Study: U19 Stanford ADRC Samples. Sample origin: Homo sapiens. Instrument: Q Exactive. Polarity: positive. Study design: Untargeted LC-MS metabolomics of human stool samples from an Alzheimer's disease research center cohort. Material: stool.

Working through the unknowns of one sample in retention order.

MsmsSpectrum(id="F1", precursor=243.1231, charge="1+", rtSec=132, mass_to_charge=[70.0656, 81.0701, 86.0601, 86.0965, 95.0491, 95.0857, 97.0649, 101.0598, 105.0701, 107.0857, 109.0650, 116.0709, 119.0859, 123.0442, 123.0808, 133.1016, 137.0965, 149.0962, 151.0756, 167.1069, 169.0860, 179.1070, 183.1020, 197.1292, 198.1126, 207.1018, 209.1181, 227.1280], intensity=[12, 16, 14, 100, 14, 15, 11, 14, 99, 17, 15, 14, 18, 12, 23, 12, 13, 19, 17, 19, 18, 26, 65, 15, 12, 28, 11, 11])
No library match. No confident formula. Losses from the precursor: 2 H2O to 207.1018, C2H4O2 to 183.1020, CH2O2 + H2O to 179.1070, C6H10O5 to 81.0701. Fragments with one fitting formula: 149.0962 C10H13O+, 137.0965 C9H13O+, 133.1016 C10H13+, 123.0808 C8H11O+, 123.0442 C7H7O2+, 119.0859 C9H11+, 109.0650 C7H9O+, 107.0857 C8H11+, 105.0701 C8H9+, 101.0598 C5H9O2+, 97.0649 C6H9O+, 95.0857 C7H11+, 95.0491 C6H7O+, 86.0965 C5H12N+, 86.0601 C4H8NO+, 81.0701 C6H9+, 70.0656 C4H8N+. Commonly read as 86.0965 (leucine or isoleucine immonium), though other structures fit.

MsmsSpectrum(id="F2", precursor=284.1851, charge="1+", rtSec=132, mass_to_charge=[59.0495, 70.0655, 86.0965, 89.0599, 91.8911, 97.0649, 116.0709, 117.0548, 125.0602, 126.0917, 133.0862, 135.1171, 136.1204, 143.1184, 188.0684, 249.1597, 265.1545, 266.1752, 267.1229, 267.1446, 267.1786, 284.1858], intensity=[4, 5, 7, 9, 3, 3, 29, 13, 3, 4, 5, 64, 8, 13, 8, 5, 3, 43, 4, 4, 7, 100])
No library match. Candidate ion formulas, none certain: C15H26NO4+ 0.85. The first would be C15H25NO4 as [M+H]+. If C15H26NO4+: peaks explained: 266.1752 C15H24NO3+, 135.1171 C10H15+, 126.0917 C7H12NO+, 125.0602 C7H9O2+, 117.0548 C5H9O3+, 116.0709 C5H10NO2+, 97.0649 C6H9O+, 86.0965 C5H12N+, 70.0655 C4H8N+, 59.0495 C3H7O+. Losses from the precursor: H2O to 266.1752.

MsmsSpectrum(id="F3", precursor=152.1436, charge="1+", rtSec=133, mass_to_charge=[135.1171, 136.1205, 152.1435], intensity=[100, 12, 76], annotation=["C10H15+ loss of NH3", "", "C10H18N+ (precursor)"])
Composition C10H18N+; not identified further. Class: Organonitrogen compounds.

MsmsSpectrum(id="F4", precursor=169.0861, charge="1+", rtSec=138, mass_to_charge=[67.0546, 71.0494, 79.0545, 81.0701, 85.0650, 93.0700, 95.0856, 97.0648, 99.0441, 105.0702, 107.0857, 107.9600, 109.0650, 109.1015, 110.0602, 110.0965, 111.0442, 111.0805, 123.0806, 124.0841, 125.0600, 127.0755, 128.0195, 138.0918, 140.1073, 151.0756, 152.0708, 169.0862], intensity=[9, 9, 18, 40, 8, 9, 56, 12, 33, 15, 15, 8, 86, 7, 20, 14, 29, 9, 100, 11, 13, 12, 12, 24, 11, 33, 10, 34], annotation=["C5H7+", "C4H7O+ loss of C5H6O2", "C6H7+ loss of C3H6O3", "C6H9+ loss of C3H4O3", "C5H9O+ loss of C4H4O2", "C7H9+ loss of C2H4O3", "C7H11+ loss of C2H2O3", "C6H9O+ loss of C3H4O2", "C5H7O2+ loss of C4H6O", "C8H9+ loss of CH2O2 + H2O", "C8H11+ loss of CH2O3", "", "C7H9O+ loss of C2H4O2", "", "", "", "C6H7O2+ loss of C3H6O", "C7H11O+ loss of C2H2O2", "C8H11O+ loss of CH2O2", "", "C7H9O2+ loss of C2H4O", "C7H11O2+ loss of C2H2O", "", "", "", "C9H11O2+ loss of H2O", "", "C9H13O3+ (precursor)"])
Composition C9H13O3+; not identified further. This scan alone may not settle the call.

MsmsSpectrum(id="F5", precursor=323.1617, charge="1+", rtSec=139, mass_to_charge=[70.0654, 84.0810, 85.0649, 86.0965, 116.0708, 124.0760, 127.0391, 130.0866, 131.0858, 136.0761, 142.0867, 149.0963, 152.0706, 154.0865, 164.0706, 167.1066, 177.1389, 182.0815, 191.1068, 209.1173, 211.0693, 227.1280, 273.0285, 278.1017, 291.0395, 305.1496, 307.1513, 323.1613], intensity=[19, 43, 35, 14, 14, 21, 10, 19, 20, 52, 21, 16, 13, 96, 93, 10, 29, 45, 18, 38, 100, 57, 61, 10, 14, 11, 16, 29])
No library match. No confident formula. Fragments with one fitting formula: 154.0865 C8H12NO2+, 152.0706 C8H10NO2+, 149.0963 C10H13O+, 142.0867 C7H12NO2+, 136.0761 C8H10NO+, 131.0858 C10H11+, 130.0866 C6H12NO2+, 127.0391 C6H7O3+, 124.0760 C7H10NO+, 116.0708 C5H10NO2+, 86.0965 C5H12N+, 85.0649 C5H9O+, 84.0810 C5H10N+, 70.0654 C4H8N+. Commonly read as 136.0761 (tyrosine immonium), 84.0810 (lysine or pipecolate immonium), 70.0654 (proline immonium), though other structures fit.

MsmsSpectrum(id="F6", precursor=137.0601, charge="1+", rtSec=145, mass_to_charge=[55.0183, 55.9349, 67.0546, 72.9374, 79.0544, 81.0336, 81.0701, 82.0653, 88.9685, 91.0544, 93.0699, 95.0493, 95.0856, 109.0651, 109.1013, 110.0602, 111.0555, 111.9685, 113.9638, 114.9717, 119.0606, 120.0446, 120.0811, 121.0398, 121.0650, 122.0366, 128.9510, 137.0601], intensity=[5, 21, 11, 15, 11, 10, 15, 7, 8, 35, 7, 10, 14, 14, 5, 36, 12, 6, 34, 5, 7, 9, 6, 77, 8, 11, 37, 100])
Ion C8H9O2+, likely [M+H]+ of C8H8O2; structure open.

MsmsSpectrum(id="F7", precursor=275.1028, charge="1+", rtSec=151, mass_to_charge=[70.0654, 97.0649, 99.0442, 101.0599, 111.0806, 127.0755, 135.0806, 139.0756, 159.0918, 163.0751, 163.1119, 177.1274, 184.0764, 185.0965, 187.1123, 202.0867, 203.0906, 205.0862, 205.1228, 215.0706, 223.0968, 223.1331, 233.0809, 241.1435, 256.1335, 257.1370, 259.1543, 275.1029], intensity=[15, 31, 13, 12, 13, 14, 12, 14, 45, 12, 14, 15, 20, 17, 17, 100, 17, 18, 51, 21, 13, 48, 14, 33, 49, 14, 29, 13], annotation=["C4H8N+", "C6H9O+", "C5H7O2+", "C5H9O2+", "C7H11O+", "C7H11O2+", "C9H11O+", "C8H11O2+", "C10H11N2+", "C10H11O2+", "C11H15O+", "", "C12H10NO+ loss of C2H5NO3", "C13H13O+ loss of CH2N2O3", "C13H15O+ loss of CN2O3", "C12H12NO2+ loss of C2H3NO2", "", "C12H13O3+ loss of C2H2N2O", "", "C13H11O3+ loss of CH4N2O", "", "", "C13H13O4+ loss of CH2N2", "", "", "", "", "C14H15N2O4+ (precursor)"])
Ion C14H15N2O4+, likely [M+H]+ of C14H14N2O4; structure open.

MsmsSpectrum(id="F8", precursor=274.1439, charge="1+", rtSec=152, mass_to_charge=[70.0654, 88.0757, 95.0854, 97.0648, 111.0806, 126.0916, 127.0756, 159.0918, 161.0961, 172.0759, 173.0596, 181.0862, 184.0760, 185.0962, 189.9952, 202.0867, 203.0898, 205.1227, 215.0705, 215.0816, 223.1330, 233.0809, 239.1282, 241.1436, 256.1333, 257.0920, 257.1371, 274.1437], intensity=[10, 8, 7, 14, 8, 13, 7, 38, 15, 8, 7, 11, 14, 17, 7, 92, 7, 15, 14, 9, 20, 12, 13, 13, 46, 11, 10, 100], annotation=["C4H8N+", "C4H10NO+", "C7H11+", "C6H9O+", "C7H11O+", "C7H12NO+", "C7H11O2+", "", "C11H13O+", "C11H10NO+", "C11H9O2+", "C10H13O3+ loss of C6H7N", "C12H10NO+ loss of C4H10O2", "C13H13O+ loss of C3H7NO2", "", "C12H12NO2+ loss of C4H8O", "", "C13H17O2+ loss of C3H3NO", "C13H11O3+ loss of C3H9N", "", "", "", "", "", "C16H18NO2+ loss of H2O", "", "", "C16H20NO3+ (precursor)"])
Composition C16H20NO3+; not identified further.
Ranked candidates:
Edulinine, COc1c(CC(O)C(C)(C)O)c(=O)n(C)c2ccccc12 as [M+H-H2O]+ 30%
Orijanone, COc1c(CC(=O)C(C)C)c(=O)n(C)c2ccccc12 as [M+H]+ 6%
none of these 64%

MsmsSpectrum(id="F9", precursor=195.1384, charge="1+", rtSec=152, mass_to_charge=[73.0287, 81.0700, 83.9299, 89.0598, 93.0699, 95.0855, 107.0856, 109.0650, 109.9589, 119.0856, 121.1013, 125.9643, 126.9723, 131.9511, 135.0443, 135.0807, 135.1171, 136.0759, 137.0964, 149.0964, 149.9616, 150.0914, 151.0393, 159.1171, 172.9778, 177.1275, 179.0704, 195.1386], intensity=[31, 39, 22, 84, 34, 25, 25, 22, 100, 26, 21, 24, 38, 30, 43, 29, 59, 25, 52, 23, 29, 24, 41, 22, 33, 33, 30, 32], annotation=["C3H5O2+", "C6H9+", "", "", "C7H9+", "C7H11+", "C8H11+ loss of C4H8O2", "C7H9O+ loss of C5H10O", "", "C9H11+ loss of C3H8O2", "C9H13+ loss of C3H6O2", "", "", "", "", "C9H11O+ loss of C3H8O", "C10H15+ loss of C2H4O2", "", "C9H13O+ loss of C3H6O", "C10H13O+ loss of C2H6O", "", "", "", "C12H15+ loss of 2 H2O", "", "C12H17O+ loss of H2O", "", "C12H19O2+ (precursor)"])
Composition C12H19O2+; not identified further.

MsmsSpectrum(id="F10", precursor=261.1964, charge="1+", rtSec=152, mass_to_charge=[83.0493, 86.0966, 99.0442, 107.0856, 109.0650, 114.1279, 115.1314, 116.0707, 120.0810, 121.1014, 127.0757, 153.0913, 160.0758, 163.1117, 167.0706, 167.1067, 169.0860, 185.0813, 209.1177, 209.1542, 227.1281, 261.1962], intensity=[4, 11, 7, 5, 7, 100, 7, 4, 4, 5, 11, 5, 12, 5, 4, 5, 7, 5, 6, 6, 5, 64], annotation=["C5H7O+", "C5H12N+", "", "C8H11+", "C7H9O+", "C7H16N+", "", "", "C8H10N+", "C9H13+", "", "", "C10H10NO+", "C11H15O+ loss of C5H10N2", "", "", "", "", "", "", "", "C16H25N2O+ (precursor)"])
[M+H]+ of C16H24N2O; best candidate, uncertain: Ropinirole, CCCN(CCC)CCc1cccc2c1CC(=O)N2. Class: Indoles and derivatives.
Ranked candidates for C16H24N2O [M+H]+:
Ropinirole, CCCN(CCC)CCc1cccc2c1CC(=O)N2 68%
4-HO-DPT, CCCN(CCC)CCc1c[nH]c2cccc(O)c12 6%
none of these 26%

MsmsSpectrum(id="F11", precursor=346.1863, charge="1+", rtSec=152, mass_to_charge=[85.0285, 107.0493, 108.0526, 127.0392, 145.0498, 149.0963, 150.0997, 173.0599], intensity=[19, 100, 8, 5, 5, 39, 4, 4], annotation=["C4H5O2+", "C7H7O+", "", "C6H7O3+", "C6H9O4+", "C10H13O+", "", "C11H9O2+"])
Likely Rhododendrin, CC(CCc1ccc(O)cc1)OC1OC(CO)C(O)C(O)C1O or a close isomer (C16H24O7, [M+NH4]+). Class: Fatty Acyls.
Ranked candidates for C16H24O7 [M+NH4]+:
Rhododendrin, CC(CCc1ccc(O)cc1)OC1OC(CO)C(O)C(O)C1O 70%
CC(O)CCc1ccc(OC2OC(CO)C(O)C(O)C2O)cc1 6%
none of these 24%

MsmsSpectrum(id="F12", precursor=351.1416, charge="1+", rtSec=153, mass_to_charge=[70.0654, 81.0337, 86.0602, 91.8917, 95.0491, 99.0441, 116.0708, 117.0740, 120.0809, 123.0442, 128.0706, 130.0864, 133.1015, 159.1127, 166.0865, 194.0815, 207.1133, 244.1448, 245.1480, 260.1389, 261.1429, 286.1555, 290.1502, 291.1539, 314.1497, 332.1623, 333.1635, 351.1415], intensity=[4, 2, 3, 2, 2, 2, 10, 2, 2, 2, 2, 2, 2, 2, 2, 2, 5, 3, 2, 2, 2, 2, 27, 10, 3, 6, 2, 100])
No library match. No confident formula. Fragments with one fitting formula: 159.1127 C7H15N2O2+, 133.1015 C10H13+, 130.0864 C6H12NO2+, 128.0706 C6H10NO2+, 123.0442 C7H7O2+, 120.0809 C8H10N+, 116.0708 C5H10NO2+, 99.0441 C5H7O2+, 95.0491 C6H7O+, 86.0602 C4H8NO+, 81.0337 C5H5O+, 70.0654 C4H8N+.

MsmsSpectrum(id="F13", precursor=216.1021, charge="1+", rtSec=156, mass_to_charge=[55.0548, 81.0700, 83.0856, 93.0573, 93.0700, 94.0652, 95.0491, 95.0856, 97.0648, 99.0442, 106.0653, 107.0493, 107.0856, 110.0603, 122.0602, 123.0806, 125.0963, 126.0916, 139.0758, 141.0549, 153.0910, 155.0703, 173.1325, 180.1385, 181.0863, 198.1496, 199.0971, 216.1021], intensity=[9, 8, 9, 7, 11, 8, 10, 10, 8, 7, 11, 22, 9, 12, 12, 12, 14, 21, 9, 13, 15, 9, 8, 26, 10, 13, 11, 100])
Tentative composition C13H14NO2+.

MsmsSpectrum(id="F14", precursor=191.1070, charge="1+", rtSec=157, mass_to_charge=[58.0657, 67.0546, 93.0700, 105.0700, 105.9631, 107.0855, 107.9600, 110.0089, 119.0856, 121.1014, 128.0195, 131.0859, 133.0650, 133.1015, 135.0807, 135.1172, 145.1015, 146.0601, 147.1171, 149.0963, 149.9530, 150.0915, 151.9499, 163.1118, 167.9637, 169.9606, 173.1328, 191.1070], intensity=[9, 7, 11, 19, 100, 14, 41, 7, 16, 11, 31, 36, 18, 46, 8, 13, 27, 8, 8, 9, 31, 9, 12, 49, 13, 7, 15, 28], annotation=["", "C5H7+", "C7H9+ loss of C5H6O2", "C8H9+ loss of C4H6O2", "", "C8H11+ loss of C4H4O2", "", "", "C9H11+ loss of C3H4O2", "C9H13+ loss of C3H2O2", "", "C10H11+ loss of C2H4O2", "C9H9O+ loss of C3H6O", "C10H13+ loss of C2H2O2", "C9H11O+ loss of C3H4O", "C10H15+ loss of C2O2", "C11H13+ loss of CH2O2", "", "C11H15+ loss of CO2", "C10H13O+ loss of C2H2O", "", "", "", "C11H15O+ loss of CO", "", "", "", "C12H15O2+ (precursor)"])
Composition C12H15O2+; not identified further.

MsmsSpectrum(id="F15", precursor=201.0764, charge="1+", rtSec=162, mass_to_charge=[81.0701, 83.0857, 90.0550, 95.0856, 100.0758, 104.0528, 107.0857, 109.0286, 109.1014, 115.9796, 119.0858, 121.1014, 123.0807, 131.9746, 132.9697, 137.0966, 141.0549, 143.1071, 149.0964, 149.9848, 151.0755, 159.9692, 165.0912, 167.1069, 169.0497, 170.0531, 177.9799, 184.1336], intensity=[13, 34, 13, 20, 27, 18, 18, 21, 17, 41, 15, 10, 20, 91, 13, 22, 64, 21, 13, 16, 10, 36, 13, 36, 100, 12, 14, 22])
Tentative composition C9H13O5+.

MsmsSpectrum(id="F16", precursor=380.1710, charge="1+", rtSec=168, mass_to_charge=[81.0701, 121.0651, 122.0684, 131.0495, 135.0808, 137.0600, 138.0916, 163.0757, 175.0757, 187.1446, 253.0858, 380.1701], intensity=[4, 100, 7, 5, 4, 5, 18, 5, 5, 7, 7, 23], annotation=["C6H9+", "C8H9O+", "", "C9H7O+", "C9H11O+", "C8H9O2+", "C8H12NO+", "C10H11O2+", "C11H11O2+", "", "C16H13O3+", "C19H26NO7+ (precursor)"])
Tentative composition C19H26NO7+.

MsmsSpectrum(id="F17", precursor=314.1754, charge="1+", rtSec=168, mass_to_charge=[107.0493, 108.0526, 133.0651, 149.0600, 150.0916, 151.0949, 314.1754], intensity=[100, 8, 7, 5, 97, 11, 5], annotation=["C7H7O+", "", "C9H9O+", "C9H9O2+", "C9H12NO+", "", "C19H24NO3+ (precursor)"])
Tentative composition C19H24NO3+.

MsmsSpectrum(id="F18", precursor=329.2178, charge="1+", rtSec=170, mass_to_charge=[58.0657, 70.0655, 85.0650, 95.0856, 99.0442, 107.0493, 109.0651, 116.0707, 119.0858, 123.0808, 125.0965, 127.1122, 136.0762, 137.0600, 137.0966, 149.0963, 151.0757, 155.1069, 158.0926, 164.1072, 165.1277, 175.1192, 189.0913, 189.1275, 191.0558, 264.8728, 275.2014, 329.2182], intensity=[20, 20, 15, 22, 20, 32, 17, 31, 15, 35, 24, 17, 27, 24, 16, 17, 56, 37, 25, 52, 16, 34, 16, 18, 21, 28, 16, 100], annotation=["C3H8N+", "C4H8N+", "C5H9O+", "C7H11+", "C5H7O2+", "C7H7O+", "C7H9O+", "C5H10NO2+", "C9H11+", "C8H11O+", "C8H13O+", "C8H15O+", "C8H10NO+", "C8H9O2+", "C9H13O+", "C10H13O+", "C9H11O2+", "C9H15O2+", "C6H12N3O2+", "C10H14NO+", "C11H17O+", "C6H15N4O2+", "C12H13O2+", "C13H17O+", "", "", "", "C15H29N4O4+ (precursor)"])
Tentative composition C15H29N4O4+. This scan alone may not settle the call.

MsmsSpectrum(id="F19", precursor=441.2136, charge="1+", rtSec=173, mass_to_charge=[55.0548, 70.0655, 72.0811, 86.0966, 97.0762, 98.0602, 99.0637, 104.1073, 107.0494, 114.1028, 115.0869, 126.0916, 131.1293, 140.0823, 157.1085, 169.1343, 173.0602, 176.1074, 184.0739, 223.0758, 225.0913, 226.0949, 267.1017, 268.1054, 285.1122, 286.1161, 401.0321, 441.2137], intensity=[8, 12, 21, 8, 39, 81, 4, 5, 4, 24, 22, 11, 10, 7, 27, 5, 4, 4, 6, 5, 41, 5, 24, 6, 21, 4, 4, 100], annotation=["C4H7+", "C4H8N+", "C4H10N+", "C5H12N+", "C5H9N2+", "C5H8NO+", "", "C5H14NO+", "C7H7O+", "C5H12N3+", "C5H11N2O+", "C7H12NO+", "C5H15N4+", "C6H10N3O+", "C6H13N4O+", "C9H17N2O+", "C11H9O2+", "C11H14NO+", "", "C15H11O2+", "C15H13O2+", "", "C17H15O3+", "", "C17H17O4+", "", "", "C23H29N4O5+ (precursor)"])
Ion C23H29N4O5+, likely [M+H]+ of C23H28N4O5; structure open.
Ranked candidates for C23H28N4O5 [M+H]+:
N=C(N)NCCCCNC(=O)C1c2cc(CCC(=O)O)ccc2OC1c1ccc(O)cc1 (in silico) 13%
N=C(N)NCCCCNC(=O)C1C(c2ccc(O)cc2)C(C(=O)O)C1c1ccc(O)cc1 (in silico) 3%
none of these 84%
